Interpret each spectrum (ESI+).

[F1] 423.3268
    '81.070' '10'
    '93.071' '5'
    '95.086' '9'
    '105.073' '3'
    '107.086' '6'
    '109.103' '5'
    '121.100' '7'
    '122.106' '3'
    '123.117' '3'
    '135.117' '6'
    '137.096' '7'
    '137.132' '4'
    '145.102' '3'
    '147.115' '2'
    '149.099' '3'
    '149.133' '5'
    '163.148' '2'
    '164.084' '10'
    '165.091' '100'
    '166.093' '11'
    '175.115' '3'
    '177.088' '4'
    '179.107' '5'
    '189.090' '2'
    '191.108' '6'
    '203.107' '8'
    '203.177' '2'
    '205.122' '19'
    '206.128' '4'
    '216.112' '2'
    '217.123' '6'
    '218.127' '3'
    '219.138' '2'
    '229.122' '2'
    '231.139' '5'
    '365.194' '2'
Ion formula probably C29H43O2+. Likely class: Prenol lipids. Observed at 10.1 min.
Peaks:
81.070 = C6H9+
93.071 = C7H9+
95.086 = C7H11+
107.086 = C8H11+
121.100 = C9H13+
135.117 = C10H15+
137.096 = C9H13O+
137.132 = C10H17+
149.133 = C11H17+
165.091 = C10H13O2+
179.107 = C11H15O2+
203.107 = C13H15O2+
205.122 = C13H17O2+
217.123 = C14H17O2+
231.139 = C15H19O2+
Ranked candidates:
Vatiquinone, CC(C)=CCCC(C)=CCCC(C)=CCCC(C)(O)CCC1=C(C)C(=O)C(C)=C(C)C1=O as [M+H-H2O]+ (0.07)
CC(C=CC1C(C)CCCC1(C)C)=CC=CC1(C)CCc2c(C)c(O)c(C)c(C)c2O1 as [M+H]+ (0.06)
CC(C)=CCCC(C)=CCCC(C)=CC=CC1(C)CCc2c(C)c(O)c(C)c(C)c2O1 as [M+H]+ (in silico) (0.04)
not listed (0.83)

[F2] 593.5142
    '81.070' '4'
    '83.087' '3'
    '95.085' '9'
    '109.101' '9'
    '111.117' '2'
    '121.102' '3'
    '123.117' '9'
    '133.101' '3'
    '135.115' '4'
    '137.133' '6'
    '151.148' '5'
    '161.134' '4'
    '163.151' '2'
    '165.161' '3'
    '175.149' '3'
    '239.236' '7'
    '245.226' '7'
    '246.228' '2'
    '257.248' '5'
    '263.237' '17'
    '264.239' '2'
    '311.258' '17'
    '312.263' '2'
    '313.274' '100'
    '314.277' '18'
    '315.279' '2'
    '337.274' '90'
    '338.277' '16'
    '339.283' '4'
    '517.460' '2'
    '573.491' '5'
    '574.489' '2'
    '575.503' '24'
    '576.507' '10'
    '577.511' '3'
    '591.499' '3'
Ion formula probably C37H69O5+. Observed at 10.1 min.
Peaks:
95.085 = C7H11+
109.101 = C8H13+
123.117 = C9H15+
137.133 = C10H17+
151.148 = C11H19+
239.236 = C16H31O+
245.226 = C18H29+
257.248 = C16H33O2+
263.237 = C18H31O+
311.258 = C19H35O3+
313.274 = C19H37O3+
337.274 = C21H37O3+
575.503 = C37H67O4+ (loss of H2O)

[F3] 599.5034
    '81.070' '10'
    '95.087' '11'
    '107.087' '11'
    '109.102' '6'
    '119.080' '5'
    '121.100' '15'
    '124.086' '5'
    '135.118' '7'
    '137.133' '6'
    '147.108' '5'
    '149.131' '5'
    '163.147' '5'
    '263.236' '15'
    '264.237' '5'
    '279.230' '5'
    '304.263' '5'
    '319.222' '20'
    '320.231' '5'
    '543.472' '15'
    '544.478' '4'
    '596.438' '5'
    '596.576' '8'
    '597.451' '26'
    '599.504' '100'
Ion formula probably C39H67O4+. Observed at 10.3 min.

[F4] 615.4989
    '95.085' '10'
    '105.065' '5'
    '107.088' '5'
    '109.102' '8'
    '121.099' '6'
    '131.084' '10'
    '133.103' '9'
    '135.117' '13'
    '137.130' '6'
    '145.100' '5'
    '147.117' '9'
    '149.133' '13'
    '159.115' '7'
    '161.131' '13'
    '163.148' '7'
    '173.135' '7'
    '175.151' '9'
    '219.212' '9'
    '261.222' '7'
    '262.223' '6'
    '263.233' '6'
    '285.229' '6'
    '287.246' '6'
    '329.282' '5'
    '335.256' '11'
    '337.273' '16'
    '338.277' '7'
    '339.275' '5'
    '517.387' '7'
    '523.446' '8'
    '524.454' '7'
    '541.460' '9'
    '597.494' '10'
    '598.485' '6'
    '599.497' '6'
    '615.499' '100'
Ion formula probably C39H67O5+. Observed at 10.4 min.

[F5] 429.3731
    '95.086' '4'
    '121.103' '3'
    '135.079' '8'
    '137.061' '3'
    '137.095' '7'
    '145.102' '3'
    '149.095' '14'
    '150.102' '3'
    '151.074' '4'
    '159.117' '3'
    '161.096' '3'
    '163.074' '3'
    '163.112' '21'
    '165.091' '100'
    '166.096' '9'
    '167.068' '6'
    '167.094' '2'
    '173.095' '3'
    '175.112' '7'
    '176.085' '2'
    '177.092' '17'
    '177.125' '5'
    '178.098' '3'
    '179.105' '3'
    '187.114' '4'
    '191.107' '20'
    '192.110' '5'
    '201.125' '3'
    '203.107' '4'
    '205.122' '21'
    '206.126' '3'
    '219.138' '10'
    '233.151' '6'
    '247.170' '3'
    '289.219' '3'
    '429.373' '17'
C29H49O2+; most likely C29H48O2 as [M+H]+. No structure assigned. Likely class: Prenol lipids. Observed at 10.7 min.
Peaks:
137.095 = C9H13O+
163.112 = C11H15O+
165.091 = C10H13O2+
175.112 = C12H15O+
177.092 = C11H13O2+
191.107 = C12H15O2+
203.107 = C13H15O2+
205.122 = C13H17O2+
219.138 = C14H19O2+
429.373 = C29H49O2+ (precursor)
Ranked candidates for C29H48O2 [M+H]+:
C=C(C)CCCC(C)CCCC(C)CCCC1(C)CCc2c(C)c(O)c(C)c(C)c2O1 (0.30)
C=C(C)C(CCC(C)CCCC(C)C)CCC1(C)CCc2c(C)c(O)c(C)c(C)c2O1 (0.03)
not listed (0.67)

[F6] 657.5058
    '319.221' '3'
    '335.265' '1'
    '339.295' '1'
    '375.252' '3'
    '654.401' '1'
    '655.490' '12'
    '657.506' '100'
The ion is C39H70NaO6+. Observed at 10.7 min.

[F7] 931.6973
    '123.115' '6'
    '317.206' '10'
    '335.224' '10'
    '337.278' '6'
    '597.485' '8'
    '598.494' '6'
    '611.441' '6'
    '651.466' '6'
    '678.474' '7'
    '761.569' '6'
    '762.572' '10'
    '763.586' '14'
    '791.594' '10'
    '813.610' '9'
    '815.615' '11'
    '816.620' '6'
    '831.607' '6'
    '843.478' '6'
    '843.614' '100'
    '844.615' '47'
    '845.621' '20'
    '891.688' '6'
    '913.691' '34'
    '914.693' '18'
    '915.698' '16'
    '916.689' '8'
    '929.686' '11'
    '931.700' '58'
Ion formula probably C57H96NaO8+. Observed at 10.8 min.
Peaks:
611.441 = C40H60NaO3+
815.615 = C51H84NaO6+
843.614 = C52H84NaO7+ (loss of C5H12O)
913.691 = C57H94NaO7+ (loss of H2O)
914.693 = C57H95NaO7+•
931.700 = C57H96NaO8+ (precursor)

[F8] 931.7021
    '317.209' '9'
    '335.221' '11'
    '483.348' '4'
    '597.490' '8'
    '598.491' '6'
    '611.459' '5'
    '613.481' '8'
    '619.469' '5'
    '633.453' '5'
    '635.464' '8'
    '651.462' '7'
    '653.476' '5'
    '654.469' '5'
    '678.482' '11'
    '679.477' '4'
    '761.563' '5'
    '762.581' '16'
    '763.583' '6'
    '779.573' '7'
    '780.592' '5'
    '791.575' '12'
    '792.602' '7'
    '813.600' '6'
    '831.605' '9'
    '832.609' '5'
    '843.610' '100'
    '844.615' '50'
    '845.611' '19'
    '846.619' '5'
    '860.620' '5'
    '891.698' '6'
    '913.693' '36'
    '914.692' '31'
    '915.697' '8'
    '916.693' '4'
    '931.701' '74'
Ion formula probably C57H96NaO8+. Observed at 10.9 min.
Peaks:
317.209 = C18H30NaO3+
483.348 = C31H47O4+
597.490 = C39H65O4+
633.453 = C41H61O5+
678.482 = C41H67NaO6+•
762.581 = C49H78O6+•
813.600 = C51H82NaO6+
843.610 = C52H84NaO7+ (loss of C5H12O)
844.615 = C52H85NaO7+•
913.693 = C57H94NaO7+ (loss of H2O)
931.701 = C57H96NaO8+ (precursor)

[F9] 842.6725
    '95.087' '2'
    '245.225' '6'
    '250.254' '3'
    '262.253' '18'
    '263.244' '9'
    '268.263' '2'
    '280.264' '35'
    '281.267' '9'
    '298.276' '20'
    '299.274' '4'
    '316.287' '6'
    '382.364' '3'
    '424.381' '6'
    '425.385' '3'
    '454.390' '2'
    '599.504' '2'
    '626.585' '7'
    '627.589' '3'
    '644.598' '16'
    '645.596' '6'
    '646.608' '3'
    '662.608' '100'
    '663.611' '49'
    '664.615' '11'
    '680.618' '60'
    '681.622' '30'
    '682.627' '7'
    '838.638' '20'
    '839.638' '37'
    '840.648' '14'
A weak lead: HexCer 42:2;O4, C48H91NO10, [M+H]+. Observed at 11.3 min.
Peaks:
262.253 = C18H32N+
280.264 = C18H34NO+
298.276 = C18H36NO2+
299.274 = C22H35+
644.598 = C42H78NO3+
645.596 = C46H77O+
662.608 = C42H80NO4+
680.618 = C42H82NO5+

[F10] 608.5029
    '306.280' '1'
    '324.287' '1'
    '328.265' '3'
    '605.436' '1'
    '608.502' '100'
Ion formula probably C40H66NO3+. This scan alone may not settle the call. Observed at 11.4 min.

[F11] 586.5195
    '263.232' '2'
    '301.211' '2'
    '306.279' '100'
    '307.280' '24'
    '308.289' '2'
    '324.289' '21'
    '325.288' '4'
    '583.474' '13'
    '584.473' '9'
C38H68NO3+; most likely C38H67NO3 as [M+H]+. No structure assigned. Likely class: Fatty Acyls. Observed at 11.4 min.
Peaks:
306.279 = C20H36NO+
324.289 = C20H38NO2+
325.288 = C24H37+
Ranked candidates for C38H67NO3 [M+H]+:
CCCCCC=CCC=CCCCCCCCC(=O)NCCOC(=O)CCCCCCCC=CCC=CCCCCC (in silico) (0.17)
CCCCCC=CCC=CCCCCCCCC(=O)N(CCO)C(=O)CCCCCCCC=CCC=CCCCCC (0.14)
not listed (0.69)

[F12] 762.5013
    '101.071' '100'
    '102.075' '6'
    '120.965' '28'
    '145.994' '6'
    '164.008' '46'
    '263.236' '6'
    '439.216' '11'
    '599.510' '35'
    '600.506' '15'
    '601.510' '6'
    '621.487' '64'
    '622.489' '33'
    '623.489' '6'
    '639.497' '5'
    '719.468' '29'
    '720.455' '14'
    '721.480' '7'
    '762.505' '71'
Mass differences fit C3H6 to 720.455. Small ions: 101.071 C4H9N2O+. No formula scored well. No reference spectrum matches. Observed at 11.7 min.

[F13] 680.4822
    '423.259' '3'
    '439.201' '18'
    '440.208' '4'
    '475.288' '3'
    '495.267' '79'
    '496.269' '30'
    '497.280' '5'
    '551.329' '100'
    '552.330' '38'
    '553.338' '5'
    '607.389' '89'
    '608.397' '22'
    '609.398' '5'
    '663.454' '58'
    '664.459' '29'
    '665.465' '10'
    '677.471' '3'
[M+NH4]+ of C42H63O4P, probably Tris(2,4-di-tert-butylphenyl)phosphate, CC(C)(C)c1ccc(OP(=O)(Oc2ccc(C(C)(C)C)cc2C(C)(C)C)Oc2ccc(C(C)(C)C)cc2C(C)(C)C)c(C(C)(C)C)c1. Likely class: Organic phosphoric acids and derivatives. Observed at 11.8 min.
Peaks:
439.201 = C26H32O4P+
495.267 = C30H40O4P+
497.280 = C30H42O4P+
551.329 = C34H48O4P+
607.389 = C38H56O4P+ (loss of C4H11N)
608.397 = C38H57O4P+•
663.454 = C42H64O4P+ (loss of NH3)
Ranked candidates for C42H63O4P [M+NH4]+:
Tris(2,4-di-tert-butylphenyl)phosphate, CC(C)(C)c1ccc(OP(=O)(Oc2ccc(C(C)(C)C)cc2C(C)(C)C)Oc2ccc(C(C)(C)C)cc2C(C)(C)C)c(C(C)(C)C)c1 (0.80)
not listed (0.20)

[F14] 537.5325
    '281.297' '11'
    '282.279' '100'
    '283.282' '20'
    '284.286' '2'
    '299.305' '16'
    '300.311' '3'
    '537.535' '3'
Tentatively N-[2-(hexadecanoylamino)ethyl]hexadecanamide, CCCCCCCCCCCCCCCC(=O)NCCNC(=O)CCCCCCCCCCCCCCC or a related isomer (C34H68N2O2, [M+H]+). Likely class: Fatty Acyls. Observed at 11.9 min.
Peaks:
281.297 = C18H37N2+
282.279 = C18H36NO+
299.305 = C18H39N2O+
537.535 = C34H69N2O2+ (precursor)
Ranked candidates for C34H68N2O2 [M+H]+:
N-[2-(hexadecanoylamino)ethyl]hexadecanamide, CCCCCCCCCCCCCCCC(=O)NCCNC(=O)CCCCCCCCCCCCCCC (0.68)
not listed (0.32)

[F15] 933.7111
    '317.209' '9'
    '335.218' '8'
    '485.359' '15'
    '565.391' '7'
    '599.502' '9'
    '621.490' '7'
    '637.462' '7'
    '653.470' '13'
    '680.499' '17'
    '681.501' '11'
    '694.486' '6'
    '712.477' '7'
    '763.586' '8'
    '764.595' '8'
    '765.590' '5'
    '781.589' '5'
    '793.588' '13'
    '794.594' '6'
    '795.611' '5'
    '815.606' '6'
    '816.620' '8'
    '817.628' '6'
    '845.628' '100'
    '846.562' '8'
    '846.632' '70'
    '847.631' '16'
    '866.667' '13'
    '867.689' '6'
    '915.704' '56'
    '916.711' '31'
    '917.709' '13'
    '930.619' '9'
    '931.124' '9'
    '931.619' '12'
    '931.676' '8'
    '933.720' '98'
Ion formula probably C57H98NaO8+. Observed at 12.1 min.
Peaks:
317.209 = C18H30NaO3+
335.218 = C18H32NaO4+
485.359 = C29H50NaO4+
565.391 = C36H53O5+
621.490 = C41H65O4+
637.462 = C35H66NaO8+
845.628 = C52H86NaO7+ (loss of C5H12O)
846.632 = C52H87NaO7+•
915.704 = C57H96NaO7+ (loss of H2O)
916.711 = C57H97NaO7+•
933.720 = C57H98NaO8+ (precursor)

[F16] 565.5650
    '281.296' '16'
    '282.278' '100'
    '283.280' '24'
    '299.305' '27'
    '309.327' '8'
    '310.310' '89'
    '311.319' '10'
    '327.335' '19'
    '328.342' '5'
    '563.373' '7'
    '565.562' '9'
Tentatively N-[2-(hexadecanoylamino)ethyl]octadecanamide, CCCCCCCCCCCCCCCCCC(=O)NCCNC(=O)CCCCCCCCCCCCCCC or a related isomer (C36H72N2O2, [M+H]+). Likely class: Fatty Acyls. Observed at 13.0 min.
Peaks:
281.296 = C18H37N2+
282.278 = C18H36NO+
299.305 = C18H39N2O+
309.327 = C20H41N2+
310.310 = C20H40NO+
565.562 = C36H73N2O2+ (precursor)
Ranked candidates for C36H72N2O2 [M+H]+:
N-[2-(hexadecanoylamino)ethyl]octadecanamide, CCCCCCCCCCCCCCCCCC(=O)NCCNC(=O)CCCCCCCCCCCCCCC (0.64)
not listed (0.36)

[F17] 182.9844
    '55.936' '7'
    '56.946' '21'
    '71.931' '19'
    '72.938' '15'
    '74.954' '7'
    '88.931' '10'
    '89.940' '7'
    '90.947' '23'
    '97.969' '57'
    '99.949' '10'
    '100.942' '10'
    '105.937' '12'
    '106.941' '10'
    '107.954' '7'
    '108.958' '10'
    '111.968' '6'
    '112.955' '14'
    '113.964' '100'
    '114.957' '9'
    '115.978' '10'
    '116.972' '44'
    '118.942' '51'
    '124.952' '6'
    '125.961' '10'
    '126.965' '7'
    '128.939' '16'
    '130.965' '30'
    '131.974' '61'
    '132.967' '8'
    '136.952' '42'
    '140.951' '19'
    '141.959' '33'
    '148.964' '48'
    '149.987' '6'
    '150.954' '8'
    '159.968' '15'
Likely inorganic or metal-containing ion. Observed at 13.4 min.

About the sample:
Source given for the study: food metagenome
MS platform: maXis
Method: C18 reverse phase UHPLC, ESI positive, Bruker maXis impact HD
Setting: solid material, frozen
Food category: food_source_plant
Material: Oats_raw
Extract: ethanol-water (19:1)
Dataset: GFOP - Food - Beverage - Data set 1
